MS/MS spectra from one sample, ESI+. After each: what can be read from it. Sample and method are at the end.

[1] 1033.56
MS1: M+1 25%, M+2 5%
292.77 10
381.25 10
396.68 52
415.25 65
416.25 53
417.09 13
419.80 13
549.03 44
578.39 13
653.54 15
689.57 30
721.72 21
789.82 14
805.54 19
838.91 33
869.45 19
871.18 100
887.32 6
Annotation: Ion formula probably C51H83O21+. The selected precursor is its M+2 isotope peak. tR 1447 s. Energy setting: 35.

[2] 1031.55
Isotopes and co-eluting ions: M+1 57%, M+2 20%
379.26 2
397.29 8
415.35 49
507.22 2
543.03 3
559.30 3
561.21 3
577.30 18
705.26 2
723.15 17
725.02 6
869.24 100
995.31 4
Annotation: Ion formula probably C51H83O21+. A better scan would help confirm this. tR 1449 s. Energy setting: 35.

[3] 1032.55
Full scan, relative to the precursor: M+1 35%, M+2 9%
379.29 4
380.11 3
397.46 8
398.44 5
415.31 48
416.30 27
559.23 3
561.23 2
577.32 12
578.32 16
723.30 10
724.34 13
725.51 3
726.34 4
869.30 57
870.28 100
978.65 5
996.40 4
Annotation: Ion formula probably C51H83O21+. The selected precursor is its M+1 isotope peak. tR 1449 s. Energy setting: 35.

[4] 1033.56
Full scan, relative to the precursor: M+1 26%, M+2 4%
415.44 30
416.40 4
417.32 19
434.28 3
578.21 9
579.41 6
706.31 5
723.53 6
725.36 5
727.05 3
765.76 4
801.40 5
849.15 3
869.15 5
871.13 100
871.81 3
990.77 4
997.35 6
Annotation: Ion formula probably C51H83O21+. The selected precursor is its M+2 isotope peak. tR 1449 s. Energy setting: 35.

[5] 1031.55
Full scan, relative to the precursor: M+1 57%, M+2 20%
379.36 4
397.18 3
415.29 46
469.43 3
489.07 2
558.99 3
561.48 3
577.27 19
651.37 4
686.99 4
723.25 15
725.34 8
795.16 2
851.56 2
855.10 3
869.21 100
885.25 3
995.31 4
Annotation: Ion formula probably C51H83O21+. A better scan would help confirm this. tR 1451 s. Energy setting: 35.

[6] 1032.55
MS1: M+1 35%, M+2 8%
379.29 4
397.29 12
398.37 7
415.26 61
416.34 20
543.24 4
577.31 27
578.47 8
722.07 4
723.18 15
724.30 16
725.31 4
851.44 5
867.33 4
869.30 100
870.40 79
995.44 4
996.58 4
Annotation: Ion formula probably C51H83O21+. The selected precursor is its M+1 isotope peak. tR 1451 s. Energy setting: 35.

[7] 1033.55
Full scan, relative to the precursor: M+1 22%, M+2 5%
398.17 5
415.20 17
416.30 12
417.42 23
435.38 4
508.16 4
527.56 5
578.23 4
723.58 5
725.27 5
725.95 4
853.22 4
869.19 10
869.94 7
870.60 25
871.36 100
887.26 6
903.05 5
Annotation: Ion formula probably C51H83O21+. The selected precursor is its M+2 isotope peak. tR 1451 s. Energy setting: 35.

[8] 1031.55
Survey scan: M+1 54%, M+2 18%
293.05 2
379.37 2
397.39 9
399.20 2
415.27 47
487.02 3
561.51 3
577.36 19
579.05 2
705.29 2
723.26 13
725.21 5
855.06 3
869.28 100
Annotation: Ion formula probably C51H83O21+. A better scan would help confirm this. tR 1453 s. Energy setting: 35.

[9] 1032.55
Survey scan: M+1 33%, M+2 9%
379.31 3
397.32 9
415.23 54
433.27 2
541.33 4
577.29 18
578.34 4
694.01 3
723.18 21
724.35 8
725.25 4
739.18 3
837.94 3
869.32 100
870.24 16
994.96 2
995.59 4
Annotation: Ion formula probably C51H83O21+. The selected precursor is its M+1 isotope peak. tR 1453 s. Energy setting: 35.

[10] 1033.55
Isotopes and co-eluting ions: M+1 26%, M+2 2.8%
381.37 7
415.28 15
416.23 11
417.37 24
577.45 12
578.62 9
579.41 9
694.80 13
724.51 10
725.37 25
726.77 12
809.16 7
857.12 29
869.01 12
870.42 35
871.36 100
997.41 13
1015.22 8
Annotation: Ion formula probably C51H83O21+. The selected precursor is its M+2 isotope peak. tR 1453 s. Energy setting: 35.

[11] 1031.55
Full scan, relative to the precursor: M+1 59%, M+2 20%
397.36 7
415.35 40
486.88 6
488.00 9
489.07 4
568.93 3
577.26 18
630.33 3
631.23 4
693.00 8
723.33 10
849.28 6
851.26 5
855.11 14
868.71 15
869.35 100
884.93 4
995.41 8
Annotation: Ion formula probably C51H83O21+. A better scan would help confirm this. tR 1455 s. Energy setting: 35.

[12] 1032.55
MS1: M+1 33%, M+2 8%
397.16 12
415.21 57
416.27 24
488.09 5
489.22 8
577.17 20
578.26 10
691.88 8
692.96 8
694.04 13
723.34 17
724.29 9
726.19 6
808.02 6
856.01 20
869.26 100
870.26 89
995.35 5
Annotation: Ion formula probably C51H83O21+. The selected precursor is its M+1 isotope peak. tR 1455 s. Energy setting: 35.

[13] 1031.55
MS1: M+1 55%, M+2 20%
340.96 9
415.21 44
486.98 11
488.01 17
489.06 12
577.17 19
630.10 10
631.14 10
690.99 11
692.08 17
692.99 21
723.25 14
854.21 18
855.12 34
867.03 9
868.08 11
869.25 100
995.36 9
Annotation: Ion formula probably C51H83O21+. A better scan would help confirm this. tR 1457 s. Energy setting: 35.

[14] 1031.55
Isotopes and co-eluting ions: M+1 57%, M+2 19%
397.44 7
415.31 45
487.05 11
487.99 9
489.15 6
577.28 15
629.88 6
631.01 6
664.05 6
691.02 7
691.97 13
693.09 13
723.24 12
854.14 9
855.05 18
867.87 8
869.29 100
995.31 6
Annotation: Ion formula probably C51H83O21+. A better scan would help confirm this. tR 1460 s. Energy setting: 35.

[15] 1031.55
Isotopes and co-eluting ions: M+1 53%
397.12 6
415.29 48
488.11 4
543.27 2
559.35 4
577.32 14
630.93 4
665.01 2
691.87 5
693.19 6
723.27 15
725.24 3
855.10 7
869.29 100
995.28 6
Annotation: Ion formula probably C51H83O21+. A better scan would help confirm this. tR 1462 s. Energy setting: 35.

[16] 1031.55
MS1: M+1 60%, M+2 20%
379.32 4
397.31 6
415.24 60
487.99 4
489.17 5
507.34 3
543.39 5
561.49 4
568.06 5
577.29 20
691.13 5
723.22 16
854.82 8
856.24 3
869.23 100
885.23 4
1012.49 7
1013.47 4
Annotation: Ion formula probably C51H83O21+. tR 1464 s. Energy setting: 35.

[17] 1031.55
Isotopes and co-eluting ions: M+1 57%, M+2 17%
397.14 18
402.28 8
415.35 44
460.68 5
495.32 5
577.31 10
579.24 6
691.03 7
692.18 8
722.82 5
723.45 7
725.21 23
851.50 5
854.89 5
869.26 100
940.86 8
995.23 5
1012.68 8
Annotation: Ion formula probably C51H83O21+. A better scan would help confirm this. tR 1466 s. Energy setting: 35.

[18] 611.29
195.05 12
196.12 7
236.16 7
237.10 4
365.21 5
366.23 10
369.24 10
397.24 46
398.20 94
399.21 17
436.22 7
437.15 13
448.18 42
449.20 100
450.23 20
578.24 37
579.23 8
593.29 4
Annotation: Ion formula probably C35H39N4O6+. Confidence 0.57. tR 1580 s. Energy setting: 35.
Candidates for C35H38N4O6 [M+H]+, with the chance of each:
  0.38 C=CC1=C(C)C(C=c2[nH]c(=Cc3[nH]c(C=C4NC(=O)C(C)=C4C=C)c(C)c3CCC(=O)OC)c(CCC(=O)OC)c2C)=NC1=O
  0.62 not listed

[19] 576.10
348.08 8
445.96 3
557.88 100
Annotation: Reads as inorganic or metal-containing ion. Confidence 0.65. tR 1598 s. Energy setting: 35.

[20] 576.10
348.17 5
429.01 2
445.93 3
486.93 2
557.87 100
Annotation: Reads as inorganic or metal-containing ion. Confidence 0.65. tR 1617 s. Energy setting: 35.

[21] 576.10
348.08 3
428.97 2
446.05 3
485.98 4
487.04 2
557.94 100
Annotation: Reads as inorganic or metal-containing ion. Confidence 0.65. tR 1622 s. Energy setting: 35.

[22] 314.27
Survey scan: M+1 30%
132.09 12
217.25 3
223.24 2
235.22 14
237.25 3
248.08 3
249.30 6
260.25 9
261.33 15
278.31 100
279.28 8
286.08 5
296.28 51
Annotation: Ion formula probably C18H36NO3+. A better scan would help confirm this. tR 1988 s. Energy setting: 35.

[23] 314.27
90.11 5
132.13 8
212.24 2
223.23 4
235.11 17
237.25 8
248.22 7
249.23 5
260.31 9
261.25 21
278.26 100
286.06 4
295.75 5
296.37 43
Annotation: Ion formula probably C18H36NO3+. A better scan would help confirm this. tR 1989 s. Energy setting: 35.

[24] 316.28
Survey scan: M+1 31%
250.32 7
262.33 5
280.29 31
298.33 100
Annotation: Ion formula probably C18H38NO3+. A better scan would help confirm this. tR 2022 s. Energy setting: 35.

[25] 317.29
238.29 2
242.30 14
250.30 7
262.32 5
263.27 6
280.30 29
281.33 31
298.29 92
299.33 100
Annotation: Ion formula probably C18H38NO3+. The selected precursor is its M+1 isotope peak. tR 2022 s. Energy setting: 35.

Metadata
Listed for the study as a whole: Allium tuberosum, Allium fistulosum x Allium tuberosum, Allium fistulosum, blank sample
MS platform: LTQ-FT (Thermo Fisher Scientific)
Sample: cultivar: Nissatonegi; tissue: leaf; organism: Allium fistulosum
Dataset: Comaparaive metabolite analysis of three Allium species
